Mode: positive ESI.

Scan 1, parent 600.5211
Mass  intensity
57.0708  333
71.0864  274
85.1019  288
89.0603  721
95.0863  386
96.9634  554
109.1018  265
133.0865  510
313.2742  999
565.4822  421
Ion formula probably C35H70NO6+. Retention time: 11 s. CE 27.5.
Peak assignments: 313.2742 C19H37O3+; 109.1018 C8H13+; 95.0863 C7H11+; 85.1019 C6H13+; 71.0864 C5H11+; 57.0708 C4H9+

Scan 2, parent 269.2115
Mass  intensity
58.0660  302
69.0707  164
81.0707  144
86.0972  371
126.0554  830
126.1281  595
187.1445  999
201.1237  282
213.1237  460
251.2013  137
Small ions: 81.0707 C6H9+. The spectrum may be mixed. Retention time: 46 s. CE 27.5.

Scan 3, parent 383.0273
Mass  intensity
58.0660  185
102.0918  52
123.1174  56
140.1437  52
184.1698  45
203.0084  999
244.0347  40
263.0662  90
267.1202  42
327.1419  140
Small ions: 140.1437 C9H18N+, 123.1174 C9H15+, 102.0918 C5H12NO+. The spectrum may be mixed. Retention time: 51 s. CE 27.5.

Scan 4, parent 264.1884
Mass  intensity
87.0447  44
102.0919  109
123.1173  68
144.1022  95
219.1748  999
Unknown. Retention time: 52 s. CE 27.5.

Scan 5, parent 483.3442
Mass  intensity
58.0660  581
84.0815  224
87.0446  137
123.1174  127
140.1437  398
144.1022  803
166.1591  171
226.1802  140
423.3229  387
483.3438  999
Ion formula probably C26H47N2O6+. Confidence 0.70. Retention time: 53 s. CE 27.5.
Peak assignments: 483.3438 C26H47N2O6+ (precursor); 423.3229 C24H43N2O4+; 226.1802 C13H24NO2+; 166.1591 C11H20N+; 144.1022 C7H14NO2+; 140.1437 C9H18N+; 123.1174 C9H15+; 87.0446 C4H7O2+; 84.0815 C5H10N+; 58.0660 C3H8N+

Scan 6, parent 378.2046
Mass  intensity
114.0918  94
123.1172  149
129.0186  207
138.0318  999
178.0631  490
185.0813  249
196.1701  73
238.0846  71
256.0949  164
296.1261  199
Small ions: 129.0186 C5H5O4+, 123.1172 C9H15+, 114.0918 C6H12NO+. Tentative formulas, best first: C17H33NO6P+ 0.21. Retention time: 56 s. CE 27.5.

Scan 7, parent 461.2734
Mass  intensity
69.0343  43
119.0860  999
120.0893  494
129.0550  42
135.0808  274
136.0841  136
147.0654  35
Small ions: 135.0808 C9H11O+, 119.0860 C9H11+. Retention time: 66 s. CE 27.5.

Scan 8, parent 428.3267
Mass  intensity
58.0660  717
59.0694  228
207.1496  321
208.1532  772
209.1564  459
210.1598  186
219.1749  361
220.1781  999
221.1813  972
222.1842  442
No annotation. Retention time: 79 s. CE 27.5.

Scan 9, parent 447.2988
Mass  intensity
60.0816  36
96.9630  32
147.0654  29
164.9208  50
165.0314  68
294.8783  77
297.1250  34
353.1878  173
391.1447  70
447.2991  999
Composition C27H40N2NaO2+; not identified further. This ion alone may not settle the call. Retention time: 80 s. CE 27.5.

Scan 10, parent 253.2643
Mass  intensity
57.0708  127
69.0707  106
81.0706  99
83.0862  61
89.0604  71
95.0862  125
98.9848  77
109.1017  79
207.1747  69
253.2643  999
Small ions: 109.1017 C8H13+, 95.0862 C7H11+, 83.0862 C6H11+, 81.0706 C6H9+. The spectrum may be mixed. Retention time: 99 s. CE 27.5.

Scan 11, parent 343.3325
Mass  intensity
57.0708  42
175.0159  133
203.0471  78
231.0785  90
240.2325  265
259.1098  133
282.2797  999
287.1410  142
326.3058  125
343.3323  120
Tentative formulas, best first: C20H43N2O2+ 0.92. The first would be C20H42N2O2 as [M+H]+. Under C20H43N2O2+: fragment formulas: 326.3058 C20H40NO2+, 282.2797 C18H36NO+, 240.2325 C15H30NO+, 57.0708 C4H9+. The spectrum may be mixed. Retention time: 164 s. CE 27.5.

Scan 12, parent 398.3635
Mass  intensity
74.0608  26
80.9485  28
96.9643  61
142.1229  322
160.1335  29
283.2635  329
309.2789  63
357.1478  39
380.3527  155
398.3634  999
C24H48NO3+; most likely C24H47NO3 as [M+H]+. No structure assigned. Confidence 0.84. Retention time: 195 s. CE 27.5.
Peak assignments: 398.3634 C24H48NO3+ (precursor); 283.2635 C18H35O2+; 160.1335 C8H18NO2+; 142.1229 C8H16NO+; 74.0608 C3H8NO+

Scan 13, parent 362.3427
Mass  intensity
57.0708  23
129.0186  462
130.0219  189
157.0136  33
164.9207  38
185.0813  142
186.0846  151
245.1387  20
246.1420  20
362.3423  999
Small ions: 157.0136 C6H5O5+, 129.0186 C5H5O4+. Retention time: 210 s. CE 27.5.

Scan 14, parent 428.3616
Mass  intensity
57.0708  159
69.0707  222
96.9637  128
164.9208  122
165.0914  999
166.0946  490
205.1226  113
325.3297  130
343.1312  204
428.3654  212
C29H47O2+; most likely C29H46O2 as [M+H]+. No structure assigned. What was isolated is the M+1 isotope of that ion. Confidence 0.78. Retention time: 229 s. CE 27.5.

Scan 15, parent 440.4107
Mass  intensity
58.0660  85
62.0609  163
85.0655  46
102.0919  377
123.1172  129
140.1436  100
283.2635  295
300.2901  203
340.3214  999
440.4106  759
C27H54NO3+; most likely C27H53NO3 as [M+H]+. No structure assigned. Class: Fatty Acyls. Confidence 0.97. Retention time: 236 s. CE 27.5.
Candidates for C27H53NO3 [M+H]+, with the chance of each: CCCCCCCCCCCCCCCC(=O)OCCN1C(C)(C)CC(O)CC1(C)C (in silico), p=0.20; none of these, p=0.80
Peak assignments: 440.4106 C27H54NO3+ (precursor); 300.2901 C18H38NO2+; 283.2635 C18H35O2+; 140.1436 C9H18N+; 123.1172 C9H15+; 102.0919 C5H12NO+; 85.0655 C5H9O+; 62.0609 C2H8NO+; 58.0660 C3H8N+

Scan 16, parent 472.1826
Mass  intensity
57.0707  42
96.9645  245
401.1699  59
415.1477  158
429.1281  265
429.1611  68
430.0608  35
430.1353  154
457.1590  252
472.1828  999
No confident match or formula. Retention time: 256 s. CE 27.5.

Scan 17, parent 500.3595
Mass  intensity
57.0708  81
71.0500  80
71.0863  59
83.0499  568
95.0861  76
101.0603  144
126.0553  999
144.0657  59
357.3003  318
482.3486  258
Small ions: 144.0657 C6H10NO3+, 126.0553 C6H8NO2+, 101.0603 C5H9O2+, 95.0861 C7H11+, 83.0499 C5H7O+, 71.0863 C5H11+. Retention time: 258 s. CE 27.5.

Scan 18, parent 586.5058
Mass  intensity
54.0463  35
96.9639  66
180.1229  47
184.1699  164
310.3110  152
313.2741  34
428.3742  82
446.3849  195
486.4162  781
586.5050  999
C34H68NO6+; most likely C34H67NO6 as [M+H]+. No structure assigned. Confidence 0.78. Retention time: 263 s. CE 27.5.
Peak assignments: 586.5050 C34H68NO6+ (precursor); 486.4162 C28H56NO5+; 446.3849 C25H52NO5+; 428.3742 C25H50NO4+; 313.2741 C19H37O3+; 310.3110 C20H40NO+; 184.1699 C11H22NO+; 180.1229 C7H18NO4+

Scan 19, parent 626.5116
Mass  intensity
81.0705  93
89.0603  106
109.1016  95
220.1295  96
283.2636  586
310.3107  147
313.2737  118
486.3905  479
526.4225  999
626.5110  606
Small ions: 109.1016 C8H13+, 89.0603 C4H9O2+, 81.0705 C6H9+. Retention time: 272 s. CE 27.5.

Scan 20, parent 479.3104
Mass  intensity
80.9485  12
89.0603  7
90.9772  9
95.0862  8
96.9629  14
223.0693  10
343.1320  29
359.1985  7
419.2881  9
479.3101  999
Small ions: 95.0862 C7H11+, 89.0603 C4H9O2+. Possible markers: 89.0603 (polyethylene glycol unit). Retention time: 284 s. CE 27.5.

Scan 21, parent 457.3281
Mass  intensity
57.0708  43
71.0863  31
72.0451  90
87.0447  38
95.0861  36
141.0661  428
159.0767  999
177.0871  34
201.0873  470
Tentative formulas, best first: C24H45N2O6+ 0.80. The first would be C24H44N2O6 as [M+H]+. Under C24H45N2O6+: fragments: 201.0873 C8H13N2O4+, 159.0767 C6H11N2O3+, 141.0661 C6H9N2O2+, 72.0451 C3H6NO+, 57.0708 C4H9+. Retention time: 287 s. CE 27.5.

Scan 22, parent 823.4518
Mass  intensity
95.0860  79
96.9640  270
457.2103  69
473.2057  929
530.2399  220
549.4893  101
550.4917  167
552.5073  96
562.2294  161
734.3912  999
Small ions: 95.0860 C7H11+. Retention time: 301 s. CE 27.5.

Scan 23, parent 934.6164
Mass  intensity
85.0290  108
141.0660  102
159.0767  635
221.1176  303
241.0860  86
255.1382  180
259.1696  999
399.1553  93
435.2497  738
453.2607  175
Small ions: 159.0767 C6H11N2O3+, 141.0660 C6H9N2O2+, 85.0290 C4H5O2+. Retention time: 304 s. CE 27.5.

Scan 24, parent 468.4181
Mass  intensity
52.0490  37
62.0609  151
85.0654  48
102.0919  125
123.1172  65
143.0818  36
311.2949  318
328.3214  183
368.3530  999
Small ions: 123.1172 C9H15+, 102.0919 C5H12NO+. The spectrum may be mixed. Retention time: 317 s. CE 27.5.

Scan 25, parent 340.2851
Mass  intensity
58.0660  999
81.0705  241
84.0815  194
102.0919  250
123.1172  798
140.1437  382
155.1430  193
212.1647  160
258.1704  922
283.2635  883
Ion formula probably C20H38NO3+. Confidence 0.77. Retention time: 323 s. CE 27.5.
Candidates for C20H37NO3 [M+H]+, with the chance of each: (2,2,6,6-tetramethylpiperidin-4-yl) 10-oxoundecanoate, CC(=O)CCCCCCCCC(=O)OC1CC(C)(C)NC(C)(C)C1, p=0.10; CCCCCCCCCC(=O)C(=O)OC1CC(C)(C)NC(C)(C)C1 (in silico), p=0.04; none of these, p=0.86
Peak assignments: 283.2635 C18H35O2+; 212.1647 C12H22NO2+; 155.1430 C10H19O+; 140.1437 C9H18N+; 123.1172 C9H15+; 102.0919 C5H12NO+; 84.0815 C5H10N+; 81.0705 C6H9+; 58.0660 C3H8N+

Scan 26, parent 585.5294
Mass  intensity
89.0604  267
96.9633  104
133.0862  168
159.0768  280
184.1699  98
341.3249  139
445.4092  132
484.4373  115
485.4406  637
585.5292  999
Ion formula probably C35H70NO5+. What was isolated is the M+1 isotope of that ion. Retention time: 323 s. CE 27.5.

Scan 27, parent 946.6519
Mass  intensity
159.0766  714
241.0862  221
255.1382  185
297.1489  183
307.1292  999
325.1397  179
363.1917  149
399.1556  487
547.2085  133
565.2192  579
Small ions: 159.0766 C6H11N2O3+. Retention time: 326 s. CE 27.5.

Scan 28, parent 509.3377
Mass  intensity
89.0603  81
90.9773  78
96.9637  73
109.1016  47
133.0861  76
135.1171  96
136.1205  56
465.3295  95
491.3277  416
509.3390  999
Losses from the precursor: H2O to 491.3277. Small ions: 135.1171 C10H15+, 133.0861 C6H13O3+, 109.1016 C8H13+, 89.0603 C4H9O2+. Possible markers: 133.0861 (polyethylene glycol unit), 89.0603 (polyethylene glycol unit). Retention time: 343 s. CE 27.5.

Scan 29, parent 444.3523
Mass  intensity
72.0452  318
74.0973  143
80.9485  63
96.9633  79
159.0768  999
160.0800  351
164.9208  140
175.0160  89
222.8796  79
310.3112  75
Small ions: 159.0768 C6H11N2O3+. Retention time: 347 s. CE 27.5.

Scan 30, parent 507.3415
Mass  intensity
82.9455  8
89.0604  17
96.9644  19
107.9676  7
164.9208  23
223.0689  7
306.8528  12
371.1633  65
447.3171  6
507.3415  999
Small ions: 89.0604 C4H9O2+. Possible markers: 89.0604 (polyethylene glycol unit). Retention time: 353 s. CE 27.5.

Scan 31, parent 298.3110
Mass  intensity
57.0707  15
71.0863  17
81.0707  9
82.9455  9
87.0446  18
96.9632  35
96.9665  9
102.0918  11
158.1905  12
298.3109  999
Ion formula probably C19H40NO+. Retention time: 358 s. CE 27.5.

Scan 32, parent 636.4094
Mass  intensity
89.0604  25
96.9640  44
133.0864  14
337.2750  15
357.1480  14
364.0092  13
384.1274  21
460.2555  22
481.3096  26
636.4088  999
Small ions: 133.0864 C6H13O3+, 89.0604 C4H9O2+. Possible markers: 133.0864 (polyethylene glycol unit), 89.0604 (polyethylene glycol unit). Retention time: 371 s. CE 27.5.

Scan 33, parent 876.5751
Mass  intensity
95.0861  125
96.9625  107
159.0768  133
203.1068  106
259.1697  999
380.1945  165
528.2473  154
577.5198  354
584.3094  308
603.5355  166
Small ions: 159.0768 C6H11N2O3+, 95.0861 C7H11+. Retention time: 376 s. CE 27.5.

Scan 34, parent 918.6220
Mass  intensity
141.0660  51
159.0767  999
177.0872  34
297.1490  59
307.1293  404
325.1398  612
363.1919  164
Small ions: 159.0767 C6H11N2O3+, 141.0660 C6H9N2O2+. Retention time: 402 s. CE 27.5.

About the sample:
Species: Homo sapiens
Mass spectrometer: Thermo Q Exactive Orbitrap
Extract: acetonitrile phase (polar lipids)
Material: adipose tissue
Clinical group: healthy
Sample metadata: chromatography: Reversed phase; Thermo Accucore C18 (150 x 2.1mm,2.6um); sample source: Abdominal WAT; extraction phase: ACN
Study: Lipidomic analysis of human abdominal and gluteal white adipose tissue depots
